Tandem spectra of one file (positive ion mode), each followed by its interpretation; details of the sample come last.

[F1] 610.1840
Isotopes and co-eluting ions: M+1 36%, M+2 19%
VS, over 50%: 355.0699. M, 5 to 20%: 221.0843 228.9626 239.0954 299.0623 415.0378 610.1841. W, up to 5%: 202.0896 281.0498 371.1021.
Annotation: Likely siloxane background ion. Retention time: 547 s. Collision energy 23.

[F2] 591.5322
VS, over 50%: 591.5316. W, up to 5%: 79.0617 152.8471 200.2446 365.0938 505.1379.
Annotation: Best ion formula, uncertain: C36H72NaO4+. A better scan would help confirm this. The spectrum may be mixed. Retention time: 548 s. Collision energy 23.

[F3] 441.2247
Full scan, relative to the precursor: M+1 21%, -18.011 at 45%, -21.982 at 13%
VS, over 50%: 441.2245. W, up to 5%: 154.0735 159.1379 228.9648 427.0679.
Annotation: Best ion formula, uncertain: C24H34NaO6+. Another ion of the same compound would help confirm this. Retention time: 548 s. Collision energy 23.

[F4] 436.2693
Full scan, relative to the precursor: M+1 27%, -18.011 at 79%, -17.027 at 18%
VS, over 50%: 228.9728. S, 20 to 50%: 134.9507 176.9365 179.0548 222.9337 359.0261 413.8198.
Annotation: Best ion formula, uncertain: C24H38NO6+. A better scan would help confirm this. Much of the strong signal is not assigned to this ion. Retention time: 548 s. Collision energy 23.

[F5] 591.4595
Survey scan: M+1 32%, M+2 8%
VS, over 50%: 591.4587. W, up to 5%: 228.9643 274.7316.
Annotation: Best ion formula, uncertain: C34H64NaO6+. A better scan would help confirm this. Retention time: 549 s. Collision energy 23.

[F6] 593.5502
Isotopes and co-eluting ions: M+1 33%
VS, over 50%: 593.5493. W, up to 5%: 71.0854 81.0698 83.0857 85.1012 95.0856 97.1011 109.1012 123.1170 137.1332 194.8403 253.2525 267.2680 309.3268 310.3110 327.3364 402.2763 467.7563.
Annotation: Best ion formula, uncertain: C38H73O4+. Retention time: 549 s. Collision energy 23.
Assigned peaks: 593.5493 C38H73O4+ precursor; 267.2680 C18H35O+; 253.2525 C17H33O+; 137.1332 C10H17+; 123.1170 C9H15+; 109.1012 C8H13+; 97.1011 C7H13+; 95.0856 C7H11+; 85.1012 C6H13+; 83.0857 C6H11+; 81.0698 C6H9+; 71.0854 C5H11+

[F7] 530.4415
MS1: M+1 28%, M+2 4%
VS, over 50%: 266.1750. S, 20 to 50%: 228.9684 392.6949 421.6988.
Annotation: Best ion formula, uncertain: C30H60NO6+. A better scan would help confirm this. Retention time: 550 s. Collision energy 23.
Assigned peaks: 266.1750 C15H24NO3+

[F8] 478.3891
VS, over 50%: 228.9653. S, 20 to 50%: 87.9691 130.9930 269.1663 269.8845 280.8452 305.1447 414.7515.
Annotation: Best ion formula, uncertain: C29H52NO4+. Much of the strong signal is not assigned to this ion. The spectrum may be mixed. Retention time: 551 s. Collision energy 23.

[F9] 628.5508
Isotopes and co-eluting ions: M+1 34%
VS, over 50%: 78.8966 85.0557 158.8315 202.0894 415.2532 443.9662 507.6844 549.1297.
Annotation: Best ion formula, uncertain: C37H74NO6+. A better scan would help confirm this. Much of the strong signal is not assigned to this ion. Retention time: 551 s. Collision energy 23.

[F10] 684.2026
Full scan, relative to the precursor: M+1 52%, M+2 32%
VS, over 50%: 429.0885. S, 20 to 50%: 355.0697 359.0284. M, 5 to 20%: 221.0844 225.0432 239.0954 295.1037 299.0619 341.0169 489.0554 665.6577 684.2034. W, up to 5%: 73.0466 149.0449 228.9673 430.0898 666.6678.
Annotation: Likely siloxane background ion. Retention time: 552 s. Collision energy 23.

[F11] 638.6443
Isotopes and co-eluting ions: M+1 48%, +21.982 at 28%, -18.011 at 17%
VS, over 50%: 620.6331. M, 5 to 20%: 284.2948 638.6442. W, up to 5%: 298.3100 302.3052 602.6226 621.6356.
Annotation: Probably Cer 41:0;O2, C41H83NO3, as [M+H]+. Retention time: 552 s. Collision energy 23.
Assigned peaks: 638.6442 C41H84NO3+ precursor; 620.6331 C41H82NO2+ (H2O lost); 602.6226 C41H80NO+ (2 H2O lost); 298.3100 C19H40NO+; 284.2948 C18H38NO+

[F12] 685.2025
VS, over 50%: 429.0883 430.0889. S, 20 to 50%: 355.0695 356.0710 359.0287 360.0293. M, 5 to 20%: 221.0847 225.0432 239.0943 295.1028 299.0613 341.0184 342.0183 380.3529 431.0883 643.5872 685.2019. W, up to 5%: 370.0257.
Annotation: Likely siloxane background ion. The spectrum may be mixed. Retention time: 553 s. Collision energy 23.

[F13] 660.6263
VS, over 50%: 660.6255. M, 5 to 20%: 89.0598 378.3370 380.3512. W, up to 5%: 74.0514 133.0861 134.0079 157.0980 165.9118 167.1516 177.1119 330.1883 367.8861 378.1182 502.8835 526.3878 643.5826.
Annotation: Ion formula C41H83NNaO3+; adduct and structure open. Another ion of the same compound would help confirm this. The spectrum may be mixed. Retention time: 554 s. Collision energy 23.

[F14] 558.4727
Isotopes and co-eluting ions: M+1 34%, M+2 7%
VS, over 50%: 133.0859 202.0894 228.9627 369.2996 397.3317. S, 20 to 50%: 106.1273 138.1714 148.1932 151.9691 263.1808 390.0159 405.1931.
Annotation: Best ion formula, uncertain: C32H64NO6+. Retention time: 555 s. Collision energy 23.

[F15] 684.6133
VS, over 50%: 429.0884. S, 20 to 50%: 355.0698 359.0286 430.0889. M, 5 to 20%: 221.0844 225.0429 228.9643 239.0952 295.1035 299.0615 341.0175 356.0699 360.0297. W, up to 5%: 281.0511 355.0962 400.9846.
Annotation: Likely siloxane background ion. The spectrum may be mixed. Retention time: 555 s. Collision energy 23.

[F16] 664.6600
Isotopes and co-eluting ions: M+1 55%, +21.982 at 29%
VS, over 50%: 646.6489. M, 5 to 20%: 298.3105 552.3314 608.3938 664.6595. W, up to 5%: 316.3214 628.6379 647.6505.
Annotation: Tentatively the lipid Cer 43:1;O2 (C43H85NO3, [M+H]+). Retention time: 556 s. Collision energy 23.
Assigned peaks: 664.6595 C43H86NO3+ precursor; 646.6489 C43H84NO2+ (H2O lost); 316.3214 C19H42NO2+; 298.3105 C19H40NO+

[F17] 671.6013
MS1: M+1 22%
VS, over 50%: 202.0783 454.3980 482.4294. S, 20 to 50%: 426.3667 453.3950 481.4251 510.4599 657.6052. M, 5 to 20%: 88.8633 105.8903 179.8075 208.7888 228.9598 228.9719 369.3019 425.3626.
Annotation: Ion formula C40H80NO6+; adduct and structure open. What was isolated is the M+1 isotope of that ion. Retention time: 557 s. Collision energy 23.

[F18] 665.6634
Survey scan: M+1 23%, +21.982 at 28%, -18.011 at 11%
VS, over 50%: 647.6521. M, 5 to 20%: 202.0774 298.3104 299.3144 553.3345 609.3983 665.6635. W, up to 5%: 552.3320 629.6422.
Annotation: Ion formula C43H86NO3+; adduct and structure open. What was isolated is the M+1 isotope of that ion. Retention time: 557 s. Collision energy 23.

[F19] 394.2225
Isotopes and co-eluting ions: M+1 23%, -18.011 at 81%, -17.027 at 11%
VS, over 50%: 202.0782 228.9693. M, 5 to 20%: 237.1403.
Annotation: Best ion formula, uncertain: C21H32NO6+. Another ion of the same compound would help confirm this. Retention time: 558 s. Collision energy 23.
Assigned peaks: 202.0782 C16H10+•

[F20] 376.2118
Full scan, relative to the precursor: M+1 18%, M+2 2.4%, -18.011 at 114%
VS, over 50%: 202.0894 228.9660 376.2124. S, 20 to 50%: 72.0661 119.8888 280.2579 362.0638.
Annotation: Best ion formula, uncertain: C21H30NO5+. A better scan would help confirm this. Much of the strong signal is not assigned to this ion. Retention time: 559 s. Collision energy 23.

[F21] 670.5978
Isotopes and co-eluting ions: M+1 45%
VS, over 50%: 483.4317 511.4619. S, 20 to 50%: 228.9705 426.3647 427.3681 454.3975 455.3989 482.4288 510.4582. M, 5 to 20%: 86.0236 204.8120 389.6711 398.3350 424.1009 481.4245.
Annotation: Ion formula C40H80NO6+; adduct and structure open. A better scan would help confirm this. Retention time: 560 s. Collision energy 23.

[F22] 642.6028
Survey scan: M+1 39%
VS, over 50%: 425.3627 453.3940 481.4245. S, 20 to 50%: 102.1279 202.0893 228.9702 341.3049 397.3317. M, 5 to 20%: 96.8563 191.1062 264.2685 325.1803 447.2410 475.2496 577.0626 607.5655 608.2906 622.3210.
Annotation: Ion formula C39H80NO5+; adduct and structure open. Much of the strong signal is not assigned to this ion. Retention time: 560 s. Collision energy 23.

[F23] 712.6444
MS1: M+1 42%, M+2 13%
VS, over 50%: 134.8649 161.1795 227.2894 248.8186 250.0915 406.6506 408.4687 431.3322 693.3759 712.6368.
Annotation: Best ion formula, uncertain: C43H86NO6+. A better scan would help confirm this. Retention time: 561 s. Collision energy 23.

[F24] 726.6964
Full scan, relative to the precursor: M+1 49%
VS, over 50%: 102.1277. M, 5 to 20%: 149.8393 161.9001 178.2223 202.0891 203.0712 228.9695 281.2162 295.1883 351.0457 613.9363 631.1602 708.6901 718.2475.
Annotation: Tentatively the lipid Cer 45:0;O4 (C45H91NO5, [M+H]+). Retention time: 561 s. Collision energy 23.

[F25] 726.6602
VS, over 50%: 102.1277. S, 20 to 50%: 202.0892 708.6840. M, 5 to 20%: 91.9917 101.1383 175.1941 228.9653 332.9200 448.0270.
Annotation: Best ion formula, uncertain: C44H88NO6+. The spectrum may be mixed. Retention time: 562 s. Collision energy 23.

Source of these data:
Organism or sample type: Homo sapiens
MS platform: Thermo Orbitrap Exploris 240
Material: cultured fibroblast cells
Strain: HFF-hTERT fibroblasts
Treatment: mock infection
Time: 72 hours post infection
This injection: sample source: Primary human fibroblast cells (HFF); chromatography: Reversed phase; Phenomenex Kinetex C18 (100 x 2.1mm,2.6um)
Project: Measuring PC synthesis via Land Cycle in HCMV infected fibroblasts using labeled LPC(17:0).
